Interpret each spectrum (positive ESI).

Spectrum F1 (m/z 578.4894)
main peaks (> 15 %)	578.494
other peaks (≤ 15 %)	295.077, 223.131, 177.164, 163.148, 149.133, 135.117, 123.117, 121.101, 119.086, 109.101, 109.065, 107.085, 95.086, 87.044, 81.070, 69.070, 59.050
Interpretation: Formula candidates: C39H64NO2+, score 0.14; C34H64N3O4+, score 0.10. Low-mass fragments fit 163.148 C12H19+, 149.133 C11H17+, 123.117 C9H15+, 119.086 C9H11+, 109.101 C8H13+, 107.085 C8H11+, 95.086 C7H11+, 87.044 C4H7O2+, 81.070 C6H9+, 69.070 C5H9+, 59.050 C3H7O+. Retention 7.5 min.

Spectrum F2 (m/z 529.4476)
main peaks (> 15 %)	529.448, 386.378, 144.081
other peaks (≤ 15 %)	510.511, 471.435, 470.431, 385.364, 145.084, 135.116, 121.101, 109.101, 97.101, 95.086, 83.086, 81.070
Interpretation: Low-mass fragments fit 144.081 C10H10N+, 109.101 C8H13+, 95.086 C7H11+, 83.086 C6H11+, 81.070 C6H9+. Retention 7.5 min.

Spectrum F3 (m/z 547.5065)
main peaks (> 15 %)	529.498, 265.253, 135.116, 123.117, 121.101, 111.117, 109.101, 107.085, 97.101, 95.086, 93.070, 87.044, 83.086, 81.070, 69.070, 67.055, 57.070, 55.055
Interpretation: Tentative composition C36H67O3+. Another ion of the same compound would help confirm this. Confidence 0.69. Retention 7.6 min.
Peak assignments: 529.498 = C36H65O2+ loss of H2O; 265.253 = C18H33O+; 123.117 = C9H15+; 111.117 = C8H15+; 109.101 = C8H13+; 107.085 = C8H11+; 97.101 = C7H13+; 95.086 = C7H11+; 93.070 = C7H9+; 87.044 = C4H7O2+; 83.086 = C6H11+; 81.070 = C6H9+; 69.070 = C5H9+; 67.055 = C5H7+; 57.070 = C4H9+; 55.055 = C4H7+

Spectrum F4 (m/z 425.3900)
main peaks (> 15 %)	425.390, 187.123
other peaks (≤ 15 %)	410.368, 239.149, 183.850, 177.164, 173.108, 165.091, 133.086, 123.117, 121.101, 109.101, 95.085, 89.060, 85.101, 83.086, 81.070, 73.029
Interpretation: Low-mass fragments fit 123.117 C9H15+, 109.101 C8H13+, 95.085 C7H11+, 89.060 C4H9O2+, 85.101 C6H13+, 83.086 C6H11+, 81.070 C6H9+, 73.029 C3H5O2+. Retention 7.6 min.

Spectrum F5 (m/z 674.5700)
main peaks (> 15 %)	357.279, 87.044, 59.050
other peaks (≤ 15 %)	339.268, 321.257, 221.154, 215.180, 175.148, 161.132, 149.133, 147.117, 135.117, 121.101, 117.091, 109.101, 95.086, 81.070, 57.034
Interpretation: Likely formula C42H72O5 ([M+NH4]+, ion C42H76NO5+). Likely class: Steroids and steroid derivatives. Confidence 0.90. Retention 7.6 min.
Peak assignments: 357.279 = C24H37O2+; 339.268 = C24H35O+; 321.257 = C24H33+; 221.154 = C14H21O2+; 215.180 = C16H23+; 175.148 = C13H19+; 161.132 = C12H17+; 149.133 = C11H17+; 147.117 = C11H15+; 117.091 = C6H13O2+; 109.101 = C8H13+; 95.086 = C7H11+; 87.044 = C4H7O2+; 81.070 = C6H9+; 59.050 = C3H7O+; 57.034 = C3H5O+
Candidates for C42H72O5 [M+NH4]+, with the chance of each: CCCCCCCCC=CCCCCCCCC(=O)OC1CC2CC(O)CCC2(C)C2CCC3(C)C(C(C)CCC(=O)O)CCC3C12 (0.12); CCCCCCCCC=CCCCCCCCC(=O)OC1CCC2(C)C(C1)CC(O)C1C2CCC2(C)C(C(C)CCC(=O)O)CCC12 (in silico) (0.06); other (0.82)

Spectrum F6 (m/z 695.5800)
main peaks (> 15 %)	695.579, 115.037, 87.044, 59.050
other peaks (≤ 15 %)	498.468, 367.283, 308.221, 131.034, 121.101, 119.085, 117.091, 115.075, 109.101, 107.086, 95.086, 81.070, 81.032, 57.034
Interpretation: Low-mass fragments fit 119.085 C9H11+, 109.101 C8H13+, 107.086 C8H11+, 95.086 C7H11+, 87.044 C4H7O2+, 81.070 C6H9+, 59.050 C3H7O+, 57.034 C3H5O+. Retention 7.6 min.

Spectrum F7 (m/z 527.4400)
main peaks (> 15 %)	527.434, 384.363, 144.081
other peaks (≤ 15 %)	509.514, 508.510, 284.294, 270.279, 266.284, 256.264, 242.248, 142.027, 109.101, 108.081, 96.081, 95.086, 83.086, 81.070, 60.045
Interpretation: Low-mass fragments fit 144.081 C10H10N+, 109.101 C8H13+, 108.081 C7H10N+, 96.081 C6H10N+, 95.086 C7H11+, 83.086 C6H11+, 81.070 C6H9+, 60.045 C2H6NO+. Retention 7.7 min.

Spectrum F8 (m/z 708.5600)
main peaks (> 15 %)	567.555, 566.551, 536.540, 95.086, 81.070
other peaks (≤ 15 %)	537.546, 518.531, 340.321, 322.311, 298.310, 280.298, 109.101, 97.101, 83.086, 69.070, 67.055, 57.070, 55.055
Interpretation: Tentative composition C37H79N3O7P+. Another ion of the same compound would help confirm this. Confidence 0.52. Retention 7.7 min.
Peak assignments: 536.540 = C35H70NO2+ loss of C2H9N2O5P; 518.531 = C35H68NO+ loss of C2H11N2O6P; 340.321 = C21H42NO2+; 322.311 = C21H40NO+; 298.310 = C19H40NO+; 280.298 = C19H38N+; 109.101 = C8H13+; 97.101 = C7H13+; 95.086 = C7H11+; 83.086 = C6H11+; 81.070 = C6H9+; 69.070 = C5H9+; 67.055 = C5H7+; 57.070 = C4H9+; 55.055 = C4H7+

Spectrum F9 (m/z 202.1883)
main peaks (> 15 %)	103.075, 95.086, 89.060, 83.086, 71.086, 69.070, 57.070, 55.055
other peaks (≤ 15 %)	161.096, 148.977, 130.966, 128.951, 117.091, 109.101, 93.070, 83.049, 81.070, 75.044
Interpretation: [M+H]+ of C12H24O2; a weak lead is Dodecanoic acid, CCCCCCCCCCCC(=O)O or something close to it. What was isolated is the M+1 isotope of that ion. Confidence 0.57. Retention 8.7 min.

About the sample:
Organism: Homo sapiens
Instrument: Q Exactive
Preparation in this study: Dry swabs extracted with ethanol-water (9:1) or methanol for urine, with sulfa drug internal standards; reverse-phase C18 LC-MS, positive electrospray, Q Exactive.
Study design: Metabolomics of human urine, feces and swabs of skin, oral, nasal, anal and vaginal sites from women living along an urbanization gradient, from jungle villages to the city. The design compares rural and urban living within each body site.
Material: feces
Method: C18 positive ESI, Q Exactive
Extract: ethanol-water (9:1)
Clinical group: healthy
Title: Amerindians UrbanizationGradient
